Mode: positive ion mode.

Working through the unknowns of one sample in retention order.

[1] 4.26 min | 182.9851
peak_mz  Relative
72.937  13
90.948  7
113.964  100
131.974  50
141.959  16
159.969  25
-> Reads as inorganic or metal-containing ion.

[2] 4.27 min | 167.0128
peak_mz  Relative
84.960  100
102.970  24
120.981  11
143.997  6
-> Reads as inorganic or metal-containing ion.

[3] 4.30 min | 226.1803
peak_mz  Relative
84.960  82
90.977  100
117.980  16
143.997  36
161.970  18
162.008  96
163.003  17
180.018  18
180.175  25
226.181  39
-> Composition C13H24NO2+; not identified further. A better scan would help confirm this. Some main peaks are unassigned, so the spectrum may be mixed.

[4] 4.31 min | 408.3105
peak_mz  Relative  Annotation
80.948  6
159.117  4  C12H15+
213.164  8  C16H21+
313.216  4  C21H29O2+
337.251  8
355.264  100  C24H35O2+
356.268  15
373.274  30  C24H37O3+
-> [M+NH4]+ of C24H38O4; a weak lead is 7alpha-hydroxy-3-oxo-5beta-cholan-24-oate, CC(CCC(=O)O)C1CCC2C3C(O)CC4CC(=O)CCC4(C)C3CCC12C or something close to it. Class: Steroids and steroid derivatives.
Candidates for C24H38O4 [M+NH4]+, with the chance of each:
Apocholic acid, CC(CCC(=O)O)C1CCC2=C3CCC4CC(O)CCC4(C)C3CC(O)C21C 0.30
7alpha-hydroxy-3-oxo-5beta-cholan-24-oate, CC(CCC(=O)O)C1CCC2C3C(O)CC4CC(=O)CCC4(C)C3CCC12C 0.12
none of these 0.58

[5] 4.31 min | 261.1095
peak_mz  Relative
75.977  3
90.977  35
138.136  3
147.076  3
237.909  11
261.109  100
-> Tentative composition C13H18NaO4+. Another ion of the same compound would help confirm this.

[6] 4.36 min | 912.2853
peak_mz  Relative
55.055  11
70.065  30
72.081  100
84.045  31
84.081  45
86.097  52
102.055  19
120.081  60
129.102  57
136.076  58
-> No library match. No confident formula. By mass alone: 136.076 C8H10NO+, 129.102 C6H13N2O+, 120.081 C8H10N+, 102.055 C4H8NO2+, 86.097 C5H12N+, 84.081 C5H10N+, 84.045 C4H6NO+, 72.081 C4H10N+, 70.065 C4H8N+, 55.055 C4H7+.

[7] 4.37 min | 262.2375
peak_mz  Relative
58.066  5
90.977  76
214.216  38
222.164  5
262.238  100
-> Composition C14H32NO3+; not identified further. A better scan would help confirm this.

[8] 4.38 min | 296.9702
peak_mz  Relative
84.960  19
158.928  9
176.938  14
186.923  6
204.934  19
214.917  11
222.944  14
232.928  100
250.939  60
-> Reads as inorganic or metal-containing ion.
